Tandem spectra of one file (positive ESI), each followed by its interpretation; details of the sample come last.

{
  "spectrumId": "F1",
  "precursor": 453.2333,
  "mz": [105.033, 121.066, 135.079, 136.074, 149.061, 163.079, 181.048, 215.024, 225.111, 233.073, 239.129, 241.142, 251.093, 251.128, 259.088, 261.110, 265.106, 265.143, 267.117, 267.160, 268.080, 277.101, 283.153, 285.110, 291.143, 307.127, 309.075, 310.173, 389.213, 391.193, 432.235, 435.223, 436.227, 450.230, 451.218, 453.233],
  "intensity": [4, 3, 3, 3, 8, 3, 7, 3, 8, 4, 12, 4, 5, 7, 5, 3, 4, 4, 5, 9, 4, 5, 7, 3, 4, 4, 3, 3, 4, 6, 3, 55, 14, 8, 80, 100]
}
Losses from the precursor: H2O to 435.223. Tentative formulas, best first: C21H33N4O7+, score 0.22. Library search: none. RT = 174 s

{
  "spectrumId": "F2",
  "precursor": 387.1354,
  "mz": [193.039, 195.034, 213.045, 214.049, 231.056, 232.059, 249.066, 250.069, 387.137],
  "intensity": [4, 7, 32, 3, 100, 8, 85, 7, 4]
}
Tentative formulas, best first: C20H20FN2O5+, score 0.10. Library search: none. RT = 177 s

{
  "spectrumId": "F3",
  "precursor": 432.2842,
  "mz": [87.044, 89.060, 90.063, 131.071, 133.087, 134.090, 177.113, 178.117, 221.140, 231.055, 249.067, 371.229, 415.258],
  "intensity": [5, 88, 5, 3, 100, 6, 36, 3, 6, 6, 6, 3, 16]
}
Likely Nonaethylene glycol, OCCOCCOCCOCCOCCOCCOCCOCCOCCO (C18H38O10, [M+NH4]+). Likely class: Organooxygen compounds. RT = 178 s.
Assigned peaks: 87.044 C4H7O2+; 89.060 C4H9O2+ (piece *CCOCCO); 133.087 C6H13O3+ (piece *CCOCCOCCO); 177.113 C8H17O4+ (piece *CCOCCOCCOCCO); 415.258 C18H39O10+ (loss of NH3)
Possible structures for C18H38O10 [M+NH4]+ (probability): Nonaethylene glycol, OCCOCCOCCOCCOCCOCCOCCOCCOCCO, p=0.87; something else, p=0.13

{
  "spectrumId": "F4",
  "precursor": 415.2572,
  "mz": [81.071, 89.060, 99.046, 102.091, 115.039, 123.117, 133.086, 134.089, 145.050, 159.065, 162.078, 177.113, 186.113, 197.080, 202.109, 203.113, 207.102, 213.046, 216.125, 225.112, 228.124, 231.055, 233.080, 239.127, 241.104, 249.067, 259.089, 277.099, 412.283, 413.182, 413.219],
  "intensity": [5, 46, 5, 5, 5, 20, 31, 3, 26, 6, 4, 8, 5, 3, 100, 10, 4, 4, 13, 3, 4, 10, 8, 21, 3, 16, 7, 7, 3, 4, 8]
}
Best ion formula, uncertain: C18H39O10+. Much of the strong signal is not assigned to this ion. RT = 179 s

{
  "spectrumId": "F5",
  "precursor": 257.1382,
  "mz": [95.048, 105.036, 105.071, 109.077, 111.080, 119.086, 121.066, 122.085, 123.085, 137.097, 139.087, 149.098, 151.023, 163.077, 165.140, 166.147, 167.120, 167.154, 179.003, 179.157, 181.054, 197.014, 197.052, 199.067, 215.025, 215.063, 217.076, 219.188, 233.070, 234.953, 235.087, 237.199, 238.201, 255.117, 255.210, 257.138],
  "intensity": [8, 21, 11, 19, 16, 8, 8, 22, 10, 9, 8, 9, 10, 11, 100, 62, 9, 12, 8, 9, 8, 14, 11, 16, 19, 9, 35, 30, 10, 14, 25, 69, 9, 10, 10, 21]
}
Losses from the precursor: C6H10O4 to 111.080. Low-mass fragments fit 165.140 C10H17N2+, 109.077 C6H9N2+. Formula: undetermined. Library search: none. RT = 183 s

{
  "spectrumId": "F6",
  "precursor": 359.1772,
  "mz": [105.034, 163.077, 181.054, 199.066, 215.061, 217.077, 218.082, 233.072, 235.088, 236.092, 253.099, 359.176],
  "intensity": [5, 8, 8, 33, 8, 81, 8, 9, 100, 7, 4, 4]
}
Tentative formulas, best first: C20H24FN2O3+, score 0.17. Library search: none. RT = 183 s

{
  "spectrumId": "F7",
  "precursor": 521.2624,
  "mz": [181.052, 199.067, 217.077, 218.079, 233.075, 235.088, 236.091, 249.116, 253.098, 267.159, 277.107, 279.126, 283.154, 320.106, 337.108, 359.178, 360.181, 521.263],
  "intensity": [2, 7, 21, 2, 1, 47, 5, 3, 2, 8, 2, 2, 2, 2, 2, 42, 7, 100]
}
Best ion formula, uncertain: C22H42NaO12+. This ion alone may not settle the call. Much of the strong signal is not assigned to this ion. RT = 185 s

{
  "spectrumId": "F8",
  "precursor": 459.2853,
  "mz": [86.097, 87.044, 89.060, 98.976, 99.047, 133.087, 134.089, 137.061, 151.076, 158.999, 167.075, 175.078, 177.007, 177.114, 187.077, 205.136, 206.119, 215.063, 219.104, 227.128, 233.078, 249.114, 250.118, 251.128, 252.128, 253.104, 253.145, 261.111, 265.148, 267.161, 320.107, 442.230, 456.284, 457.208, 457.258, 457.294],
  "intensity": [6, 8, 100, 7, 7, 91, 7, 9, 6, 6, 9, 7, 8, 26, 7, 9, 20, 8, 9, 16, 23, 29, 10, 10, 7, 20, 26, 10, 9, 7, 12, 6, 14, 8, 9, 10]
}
Likely decaethylene glycol, OCCOCCOCCOCCOCCOCCOCCOCCOCCOCCO (C20H42O11, [M+H]+). A better scan would help confirm this. RT = 187 s.
Assigned peaks: 87.044 C4H7O2+; 89.060 C4H9O2+ (piece *CCOCCO); 133.087 C6H13O3+ (piece *CCOCCOCCO); 137.061 C8H9O2+; 151.076 C9H11O2+; 177.114 C8H17O4+ (piece *CCOCCOCCOCCO); 187.077 C12H11O2+; 227.128 C12H19O4+; 233.078 C13H13O4+; 249.114 C14H17O4+; 251.128 C14H19O4+
Possible structures for C20H42O11 [M+H]+ (probability): decaethylene glycol, OCCOCCOCCOCCOCCOCCOCCOCCOCCOCCO, p=0.74; something else, p=0.26

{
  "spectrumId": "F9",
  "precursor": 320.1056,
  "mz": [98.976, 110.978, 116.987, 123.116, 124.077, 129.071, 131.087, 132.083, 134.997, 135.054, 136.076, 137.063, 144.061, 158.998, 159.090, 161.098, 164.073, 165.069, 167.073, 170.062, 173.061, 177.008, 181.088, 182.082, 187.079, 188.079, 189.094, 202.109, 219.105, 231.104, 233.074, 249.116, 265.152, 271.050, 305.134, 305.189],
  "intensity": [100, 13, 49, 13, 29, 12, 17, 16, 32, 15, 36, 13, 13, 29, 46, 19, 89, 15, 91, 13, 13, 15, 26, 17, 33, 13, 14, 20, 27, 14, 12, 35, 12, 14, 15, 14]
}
Probably not a sample metabolite as such: calcium adduct ion, CaC14H20N2O4+. RT = 187 s

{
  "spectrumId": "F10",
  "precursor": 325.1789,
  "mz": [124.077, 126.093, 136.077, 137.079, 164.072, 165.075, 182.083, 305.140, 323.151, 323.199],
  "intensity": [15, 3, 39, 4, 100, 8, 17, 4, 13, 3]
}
Tentative formulas, best first: C13H29N2O5S+, score 0.10. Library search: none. RT = 190 s

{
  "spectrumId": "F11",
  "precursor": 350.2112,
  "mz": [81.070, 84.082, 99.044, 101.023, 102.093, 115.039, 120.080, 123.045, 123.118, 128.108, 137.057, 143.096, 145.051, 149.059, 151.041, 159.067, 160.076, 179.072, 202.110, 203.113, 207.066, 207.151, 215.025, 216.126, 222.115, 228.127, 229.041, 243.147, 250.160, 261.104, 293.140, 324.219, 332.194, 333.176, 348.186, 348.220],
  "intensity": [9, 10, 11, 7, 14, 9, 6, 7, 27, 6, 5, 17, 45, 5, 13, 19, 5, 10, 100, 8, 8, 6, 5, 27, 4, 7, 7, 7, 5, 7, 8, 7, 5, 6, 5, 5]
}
Low-mass fragments fit 123.118 C9H15+, 102.093 C5H12NO+, 84.082 C5H10N+. Tentative formulas, best first: C16H33NO5P+, score 0.28. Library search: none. RT = 192 s

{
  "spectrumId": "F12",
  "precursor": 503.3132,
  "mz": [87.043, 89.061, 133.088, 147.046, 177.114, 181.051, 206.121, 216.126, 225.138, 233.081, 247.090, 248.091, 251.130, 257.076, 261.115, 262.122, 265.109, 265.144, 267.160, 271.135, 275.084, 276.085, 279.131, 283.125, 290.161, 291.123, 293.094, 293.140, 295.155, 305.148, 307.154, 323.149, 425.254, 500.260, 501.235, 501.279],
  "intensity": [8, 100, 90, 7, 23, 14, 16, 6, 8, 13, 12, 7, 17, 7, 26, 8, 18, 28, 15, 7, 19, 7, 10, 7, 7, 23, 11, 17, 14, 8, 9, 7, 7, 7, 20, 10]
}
Composition C22H47O12+; not identified further. A better scan would help confirm this. RT = 193 s

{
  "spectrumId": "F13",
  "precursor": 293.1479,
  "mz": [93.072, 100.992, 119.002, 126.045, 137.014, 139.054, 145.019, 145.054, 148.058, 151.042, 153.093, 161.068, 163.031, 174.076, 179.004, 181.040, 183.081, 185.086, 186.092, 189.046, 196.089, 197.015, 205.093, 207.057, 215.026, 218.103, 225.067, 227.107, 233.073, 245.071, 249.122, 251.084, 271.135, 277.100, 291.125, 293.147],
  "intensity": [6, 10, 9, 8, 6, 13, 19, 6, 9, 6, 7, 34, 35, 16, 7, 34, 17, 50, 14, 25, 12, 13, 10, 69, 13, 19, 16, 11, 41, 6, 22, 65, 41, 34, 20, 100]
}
Probably not a sample metabolite as such: calcium adduct ion, CaC15H25O3+. RT = 198 s

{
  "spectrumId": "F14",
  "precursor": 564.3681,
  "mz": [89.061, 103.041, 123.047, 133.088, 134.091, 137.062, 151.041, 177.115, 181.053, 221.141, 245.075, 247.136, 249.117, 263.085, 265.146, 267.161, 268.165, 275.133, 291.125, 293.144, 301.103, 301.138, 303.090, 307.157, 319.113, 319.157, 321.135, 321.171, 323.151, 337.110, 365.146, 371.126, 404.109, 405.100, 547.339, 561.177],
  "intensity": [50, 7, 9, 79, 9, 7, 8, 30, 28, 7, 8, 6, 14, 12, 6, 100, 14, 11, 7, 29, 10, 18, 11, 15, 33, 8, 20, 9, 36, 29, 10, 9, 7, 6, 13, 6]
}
Losses from the precursor: NH3 to 547.339. Low-mass fragments fit 89.061 C4H9O2+. Often a marker: 89.061 (polyethylene glycol unit); isomers are possible. Formula: undetermined. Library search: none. RT = 200 s

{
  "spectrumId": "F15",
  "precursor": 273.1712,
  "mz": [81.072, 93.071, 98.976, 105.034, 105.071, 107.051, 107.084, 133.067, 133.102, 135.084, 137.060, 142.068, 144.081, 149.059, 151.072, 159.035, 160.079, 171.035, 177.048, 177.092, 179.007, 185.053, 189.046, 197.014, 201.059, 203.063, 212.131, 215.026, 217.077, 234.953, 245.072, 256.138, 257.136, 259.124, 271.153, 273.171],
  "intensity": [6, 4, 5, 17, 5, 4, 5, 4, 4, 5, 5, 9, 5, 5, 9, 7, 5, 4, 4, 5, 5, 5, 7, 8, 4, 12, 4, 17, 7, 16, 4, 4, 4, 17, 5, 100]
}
Low-mass fragments fit 93.071 C7H9+, 81.072 C6H9+. Formula: undetermined. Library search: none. RT = 200 s

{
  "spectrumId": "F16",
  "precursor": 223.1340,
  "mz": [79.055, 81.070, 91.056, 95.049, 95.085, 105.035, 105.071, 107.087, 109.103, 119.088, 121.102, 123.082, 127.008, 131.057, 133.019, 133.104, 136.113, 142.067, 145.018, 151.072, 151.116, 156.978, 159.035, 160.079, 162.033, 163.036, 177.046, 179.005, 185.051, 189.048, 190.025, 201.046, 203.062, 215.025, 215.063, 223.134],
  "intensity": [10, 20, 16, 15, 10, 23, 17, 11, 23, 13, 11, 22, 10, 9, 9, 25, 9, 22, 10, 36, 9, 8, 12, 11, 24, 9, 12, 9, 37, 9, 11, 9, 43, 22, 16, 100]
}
Best ion formula, uncertain: C13H19O3+. A better scan would help confirm this. Much of the strong signal is not assigned to this ion. RT = 201 s

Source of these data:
Sample origin: Homo sapiens
MS platform: impact
Preparation in this study: C18 reversed-phase UHPLC on a Bruker Maxis Impact, positive polarity LC-MS/MS. Solvent blanks, standard mixes and swab blanks run alongside samples.
Study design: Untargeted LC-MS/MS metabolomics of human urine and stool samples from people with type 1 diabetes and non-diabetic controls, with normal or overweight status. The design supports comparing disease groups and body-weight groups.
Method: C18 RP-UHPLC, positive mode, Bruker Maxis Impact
Material: Stool
Study: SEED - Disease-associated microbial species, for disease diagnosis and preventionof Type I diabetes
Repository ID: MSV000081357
